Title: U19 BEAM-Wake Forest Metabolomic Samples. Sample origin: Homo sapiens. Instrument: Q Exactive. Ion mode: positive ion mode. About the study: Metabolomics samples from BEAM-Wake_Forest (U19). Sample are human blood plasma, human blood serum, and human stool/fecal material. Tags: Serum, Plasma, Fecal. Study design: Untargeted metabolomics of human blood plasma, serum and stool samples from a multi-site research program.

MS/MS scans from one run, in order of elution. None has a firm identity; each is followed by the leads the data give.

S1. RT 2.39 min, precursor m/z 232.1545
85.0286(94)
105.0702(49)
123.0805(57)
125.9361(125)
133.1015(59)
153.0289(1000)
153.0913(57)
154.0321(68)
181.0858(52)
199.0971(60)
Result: Best ion formula, uncertain: C11H22NO4+. This scan alone may not settle the call. Some main peaks are unassigned, so the spectrum may be mixed.

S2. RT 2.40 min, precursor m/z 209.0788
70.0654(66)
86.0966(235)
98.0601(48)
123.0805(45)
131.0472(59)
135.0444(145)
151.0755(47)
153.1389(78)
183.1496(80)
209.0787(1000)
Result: Low-mass fragments fit 123.0805 C8H11O+, 98.0601 C5H8NO+, 70.0654 C4H8N+. Possible markers: 70.0654 (proline immonium).

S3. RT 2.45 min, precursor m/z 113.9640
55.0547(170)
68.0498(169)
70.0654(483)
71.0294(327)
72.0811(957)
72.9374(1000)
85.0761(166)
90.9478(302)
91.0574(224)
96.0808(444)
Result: Reads as iron adduct ion (FeC2H4NO+). This scan alone may not settle the call. (p = 0.95)

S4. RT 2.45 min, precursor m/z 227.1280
90.9767(436)
95.0856(131) [C7H11+]
113.0599(442) [C6H9O2+]
123.0807(533) [C8H11O+]
131.0861(116) [C10H11+ (loss of C2H8O4)]
151.0755(423) [C9H11O2+ (loss of C3H8O2)]
169.0863(168) [C9H13O3+ (loss of C3H6O)]
177.0913(258) [C11H13O2+ (loss of CH6O2)]
199.0872(1000)
227.1280(247) [precursor]
Result: Ion formula C12H19O4+; adduct and structure open. (p = 0.99)

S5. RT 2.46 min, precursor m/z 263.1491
123.0807(545) [C8H11O+]
149.0967(190) [C10H13O+]
151.0757(475) [C9H11O2+]
159.0807(155) [C11H11O+]
169.0861(253) [C9H13O3+ (loss of C3H10O3)]
177.0913(1000) [C11H13O2+ (loss of CH10O4)]
187.0972(178) [C9H15O4+ (loss of C3H8O2)]
195.1022(454) [C11H15O3+ (loss of CH8O3)]
213.1127(360) [C11H17O4+ (loss of CH6O2)]
227.1281(409) [C12H19O4+ (loss of 2 H2O)]
Result: Likely formula C12H22O6 ([M+H]+, ion C12H23O6+). (p = 0.89)

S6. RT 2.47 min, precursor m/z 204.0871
60.0449(1000) [C2H6NO+]
85.0287(108) [C4H5O2+]
101.0235(288) [C4H5O3+]
107.0859(146)
109.0650(334) [C7H9O+ (loss of CH5NO4)]
123.0809(112)
146.0606(118)
169.0863(359)
188.0715(175)
204.0873(104) [precursor]
Result: Best ion formula, uncertain: C8H14NO5+. The call may need more than this one scan. (p = 0.64)

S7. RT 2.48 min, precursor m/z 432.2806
87.0443(49) [C4H7O2+]
89.0598(1000) [C4H9O2+ from *CCOCCO]
133.0863(705) [C6H13O3+ from *CCOCCOCCO]
177.1125(165) [C8H17O4+ from *CCOCCOCCOCCO]
415.2548(104) [C18H39O10+ (loss of NH3)]
Result: Likely Nonaethylene glycol, OCCOCCOCCOCCOCCOCCOCCOCCOCCO (C18H38O10, [M+NH4]+). Class: Organooxygen compounds. (p = 0.87).
Structure candidates for C18H38O10 [M+NH4]+, most likely first: Nonaethylene glycol, OCCOCCOCCOCCOCCOCCOCCOCCOCCO (87%); something else (13%)

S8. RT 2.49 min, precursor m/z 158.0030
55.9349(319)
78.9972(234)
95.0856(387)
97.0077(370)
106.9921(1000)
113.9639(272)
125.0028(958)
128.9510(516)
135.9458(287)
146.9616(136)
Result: Likely inorganic or metal-containing ion. This scan alone may not settle the call. (p = 0.78)
